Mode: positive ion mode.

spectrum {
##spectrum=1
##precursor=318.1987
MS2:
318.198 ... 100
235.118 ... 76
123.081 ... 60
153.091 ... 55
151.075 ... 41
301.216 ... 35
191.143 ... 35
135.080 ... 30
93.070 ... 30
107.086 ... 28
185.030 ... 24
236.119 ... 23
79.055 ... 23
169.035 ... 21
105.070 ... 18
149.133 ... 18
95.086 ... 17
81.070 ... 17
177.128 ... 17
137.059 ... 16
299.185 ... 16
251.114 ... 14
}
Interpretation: Fragments with one fitting formula: 149.133 C11H17+, 107.086 C8H11+, 105.070 C8H9+, 95.086 C7H11+, 93.070 C7H9+, 81.070 C6H9+, 79.055 C6H7+. No formula scored well. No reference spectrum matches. It comes off at 1298 s.

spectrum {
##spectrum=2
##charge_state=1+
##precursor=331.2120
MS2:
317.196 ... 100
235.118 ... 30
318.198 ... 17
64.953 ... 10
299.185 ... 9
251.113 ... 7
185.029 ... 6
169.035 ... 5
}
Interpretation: Formula candidates: C17H31O6+ (score 0.34, explains 62%). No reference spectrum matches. It comes off at 1299 s.

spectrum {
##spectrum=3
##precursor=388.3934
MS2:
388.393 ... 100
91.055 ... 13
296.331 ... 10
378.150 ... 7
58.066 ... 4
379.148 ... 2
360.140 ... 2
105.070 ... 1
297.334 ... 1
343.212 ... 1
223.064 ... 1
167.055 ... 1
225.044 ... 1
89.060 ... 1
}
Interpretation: Likely N-Benzyldimethylstearyl ammonium, CCCCCCCCCCCCCCCCCC[N+](C)(C)Cc1ccccc1 or a close isomer (C27H50N, [M]+). Likely class: Benzene and substituted derivatives. It comes off at 1299 s.
Ranked candidates for C27H50N [M]+: N-Benzyldimethylstearyl ammonium, CCCCCCCCCCCCCCCCCC[N+](C)(C)Cc1ccccc1, p=0.85; not listed, p=0.15
Peak formulas, by exact mass: 58.066 = C3H8N+; 91.055 = C7H7+; 105.070 = C8H9+; 296.331 = C20H42N+ loss of C7H8; 388.393 = C27H50N+ precursor

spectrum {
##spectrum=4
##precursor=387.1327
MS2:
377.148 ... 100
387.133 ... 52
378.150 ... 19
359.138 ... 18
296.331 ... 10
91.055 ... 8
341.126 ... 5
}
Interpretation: Losses from the precursor: CO to 359.138. Fragments with one fitting formula: 91.055 C7H7+. No formula scored well. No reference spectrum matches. It comes off at 1299 s.

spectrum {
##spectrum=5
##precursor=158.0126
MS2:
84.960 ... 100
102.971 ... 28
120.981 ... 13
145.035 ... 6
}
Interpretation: Likely calcium adduct ion: CaC4H8NO3+. It comes off at 1299 s.

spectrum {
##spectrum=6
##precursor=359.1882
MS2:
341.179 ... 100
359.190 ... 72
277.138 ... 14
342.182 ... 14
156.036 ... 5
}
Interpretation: Losses from the precursor: H2O to 341.179. Formula candidates: C19H24FN4O2+ (score 0.31, explains 56%). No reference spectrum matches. It comes off at 1300 s.

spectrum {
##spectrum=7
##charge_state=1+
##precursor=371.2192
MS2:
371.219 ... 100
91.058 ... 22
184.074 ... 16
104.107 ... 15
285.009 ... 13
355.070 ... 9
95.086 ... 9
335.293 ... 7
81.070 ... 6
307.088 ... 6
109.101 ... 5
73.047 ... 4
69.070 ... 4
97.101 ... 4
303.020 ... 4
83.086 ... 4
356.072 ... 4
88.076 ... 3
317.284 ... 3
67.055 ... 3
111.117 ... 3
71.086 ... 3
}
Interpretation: Fragments with one fitting formula: 111.117 C8H15+, 109.101 C8H13+, 104.107 C5H14NO+, 97.101 C7H13+, 95.086 C7H11+, 88.076 C4H10NO+, 83.086 C6H11+, 81.070 C6H9+, 71.086 C5H11+, 69.070 C5H9+, 67.055 C5H7+. Possible markers: 104.107 (choline). No formula scored well. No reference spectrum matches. It comes off at 1301 s.

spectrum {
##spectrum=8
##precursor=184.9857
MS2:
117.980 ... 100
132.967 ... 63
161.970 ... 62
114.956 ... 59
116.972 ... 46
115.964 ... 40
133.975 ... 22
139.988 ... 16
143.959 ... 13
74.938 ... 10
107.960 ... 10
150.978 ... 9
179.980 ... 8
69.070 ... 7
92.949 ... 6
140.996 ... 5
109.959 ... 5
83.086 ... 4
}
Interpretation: Likely inorganic or metal-containing ion. It comes off at 1301 s.

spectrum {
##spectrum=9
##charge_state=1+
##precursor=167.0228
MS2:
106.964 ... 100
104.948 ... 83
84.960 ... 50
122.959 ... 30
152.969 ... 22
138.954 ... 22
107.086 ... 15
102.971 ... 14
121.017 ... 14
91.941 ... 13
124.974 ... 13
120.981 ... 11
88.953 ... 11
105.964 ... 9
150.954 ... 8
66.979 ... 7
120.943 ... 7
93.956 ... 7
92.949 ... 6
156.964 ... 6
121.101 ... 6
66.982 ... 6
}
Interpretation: Likely inorganic or metal-containing ion. It comes off at 1302 s.

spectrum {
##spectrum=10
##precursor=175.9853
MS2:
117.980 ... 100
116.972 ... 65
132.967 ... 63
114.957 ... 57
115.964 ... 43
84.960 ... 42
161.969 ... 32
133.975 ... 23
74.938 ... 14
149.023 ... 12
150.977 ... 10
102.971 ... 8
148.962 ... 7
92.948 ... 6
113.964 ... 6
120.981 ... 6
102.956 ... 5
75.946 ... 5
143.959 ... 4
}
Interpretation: Likely inorganic or metal-containing ion. It comes off at 1302 s.

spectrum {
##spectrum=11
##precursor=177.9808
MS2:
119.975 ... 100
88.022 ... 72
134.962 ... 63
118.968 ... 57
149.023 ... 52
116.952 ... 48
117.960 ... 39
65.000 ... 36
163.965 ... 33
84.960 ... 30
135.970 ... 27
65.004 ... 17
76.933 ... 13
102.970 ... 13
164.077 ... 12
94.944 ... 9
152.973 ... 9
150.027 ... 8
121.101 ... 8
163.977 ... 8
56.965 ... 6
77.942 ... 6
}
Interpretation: Likely inorganic or metal-containing ion. It comes off at 1304 s.

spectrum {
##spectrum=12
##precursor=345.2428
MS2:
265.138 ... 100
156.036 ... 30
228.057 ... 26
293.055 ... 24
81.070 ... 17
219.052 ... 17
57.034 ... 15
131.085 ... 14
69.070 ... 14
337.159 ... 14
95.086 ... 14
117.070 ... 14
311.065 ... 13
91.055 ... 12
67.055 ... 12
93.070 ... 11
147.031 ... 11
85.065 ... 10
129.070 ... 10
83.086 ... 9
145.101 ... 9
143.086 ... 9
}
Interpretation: Fragments with one fitting formula: 145.101 C11H13+, 143.086 C11H11+, 131.085 C10H11+, 129.070 C10H9+, 117.070 C9H9+, 95.086 C7H11+, 93.070 C7H9+, 91.055 C7H7+, 85.065 C5H9O+, 83.086 C6H11+, 81.070 C6H9+, 69.070 C5H9+, 67.055 C5H7+, 57.034 C3H5O+. No formula scored well. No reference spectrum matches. It comes off at 1305 s.

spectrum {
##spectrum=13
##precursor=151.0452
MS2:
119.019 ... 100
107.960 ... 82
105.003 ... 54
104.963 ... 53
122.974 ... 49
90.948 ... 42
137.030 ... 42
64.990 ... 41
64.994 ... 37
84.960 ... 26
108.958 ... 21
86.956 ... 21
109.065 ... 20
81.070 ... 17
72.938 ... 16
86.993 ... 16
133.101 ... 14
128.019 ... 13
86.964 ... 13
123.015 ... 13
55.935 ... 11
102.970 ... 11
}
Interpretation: Losses from the precursor: C2H4 to 123.015, CH4O to 119.019, C2H6O to 105.003. No formula scored well. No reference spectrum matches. It comes off at 1306 s.

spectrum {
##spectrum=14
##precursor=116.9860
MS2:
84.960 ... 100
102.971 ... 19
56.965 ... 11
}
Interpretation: Likely inorganic or metal-containing ion. It comes off at 1306 s.

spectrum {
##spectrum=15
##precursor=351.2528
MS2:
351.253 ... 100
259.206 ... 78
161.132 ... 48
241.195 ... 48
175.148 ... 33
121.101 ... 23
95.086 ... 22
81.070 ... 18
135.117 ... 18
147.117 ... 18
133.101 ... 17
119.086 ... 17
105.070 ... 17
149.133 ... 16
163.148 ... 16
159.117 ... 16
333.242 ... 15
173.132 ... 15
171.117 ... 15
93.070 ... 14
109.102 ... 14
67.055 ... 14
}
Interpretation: Likely the lipid MG 18:4 (C21H34O4, [M+H]+). It comes off at 1307 s.
Peak formulas, by exact mass: 67.055 = C5H7+; 81.070 = C6H9+; 93.070 = C7H9+; 95.086 = C7H11+; 105.070 = C8H9+; 109.102 = C8H13+; 119.086 = C9H11+; 121.101 = C9H13+; 133.101 = C10H13+; 135.117 = C10H15+; 147.117 = C11H15+; 149.133 = C11H17+; 159.117 = C12H15+; 161.132 = C12H17+; 163.148 = C12H19+; 171.117 = C13H15+; 173.132 = C13H17+; 175.148 = C13H19+; 241.195 = C18H25+; 259.206 = C18H27O+ loss of C3H8O3; 333.242 = C21H33O3+ loss of H2O; 351.253 = C21H35O4+ precursor

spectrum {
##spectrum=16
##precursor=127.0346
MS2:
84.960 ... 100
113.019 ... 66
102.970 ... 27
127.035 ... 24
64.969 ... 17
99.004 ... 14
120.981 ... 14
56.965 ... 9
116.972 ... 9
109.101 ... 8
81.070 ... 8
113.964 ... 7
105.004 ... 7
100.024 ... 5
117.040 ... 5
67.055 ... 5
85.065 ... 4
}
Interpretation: Losses from the precursor: C2H4 to 99.004. No formula scored well. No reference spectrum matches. It comes off at 1309 s.

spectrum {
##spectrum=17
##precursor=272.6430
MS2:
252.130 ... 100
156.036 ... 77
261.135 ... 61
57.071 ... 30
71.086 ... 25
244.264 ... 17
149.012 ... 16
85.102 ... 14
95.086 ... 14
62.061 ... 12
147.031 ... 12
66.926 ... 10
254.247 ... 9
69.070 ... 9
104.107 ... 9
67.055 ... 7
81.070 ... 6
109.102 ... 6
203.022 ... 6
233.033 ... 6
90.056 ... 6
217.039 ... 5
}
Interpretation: Fragments with one fitting formula: 71.086 C5H11+, 69.070 C5H9+, 62.061 C2H8NO+. No formula scored well. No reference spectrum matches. It comes off at 1309 s.

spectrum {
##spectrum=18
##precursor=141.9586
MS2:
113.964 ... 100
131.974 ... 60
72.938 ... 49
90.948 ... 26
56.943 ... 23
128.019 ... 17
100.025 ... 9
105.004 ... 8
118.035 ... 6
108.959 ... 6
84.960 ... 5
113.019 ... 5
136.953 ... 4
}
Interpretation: Likely iron adduct ion: FeC3H4NO2+. It comes off at 1309 s.

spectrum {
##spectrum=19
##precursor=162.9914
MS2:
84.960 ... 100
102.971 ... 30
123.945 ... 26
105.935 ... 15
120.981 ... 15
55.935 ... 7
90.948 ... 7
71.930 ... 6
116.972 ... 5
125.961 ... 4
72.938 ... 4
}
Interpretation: Likely inorganic or metal-containing ion. It comes off at 1310 s.

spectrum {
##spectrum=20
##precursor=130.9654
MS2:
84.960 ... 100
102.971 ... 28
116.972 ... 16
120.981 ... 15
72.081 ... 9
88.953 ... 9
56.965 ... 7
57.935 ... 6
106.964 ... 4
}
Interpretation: Likely inorganic or metal-containing ion. It comes off at 1310 s.

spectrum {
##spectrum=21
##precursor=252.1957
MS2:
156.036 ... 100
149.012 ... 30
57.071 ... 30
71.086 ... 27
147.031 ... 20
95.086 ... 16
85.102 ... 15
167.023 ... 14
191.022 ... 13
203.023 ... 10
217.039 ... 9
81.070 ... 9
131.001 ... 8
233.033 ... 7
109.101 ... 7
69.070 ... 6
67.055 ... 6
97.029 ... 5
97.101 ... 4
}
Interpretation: Ion formula probably C15H26NO2+. A better scan would help confirm this. Some main peaks are unassigned, so the spectrum may be mixed. It comes off at 1310 s.

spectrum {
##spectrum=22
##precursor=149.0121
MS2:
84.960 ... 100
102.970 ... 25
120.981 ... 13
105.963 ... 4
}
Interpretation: Likely calcium adduct ion: CaC3H9O4+. It comes off at 1311 s.

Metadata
Sample origin: Pavona decussata
MS platform: ThermoTM Q-ExactiveTM mass spectrometer
Preparation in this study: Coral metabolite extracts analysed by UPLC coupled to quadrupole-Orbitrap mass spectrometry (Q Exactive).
Sample: material: coral
Title: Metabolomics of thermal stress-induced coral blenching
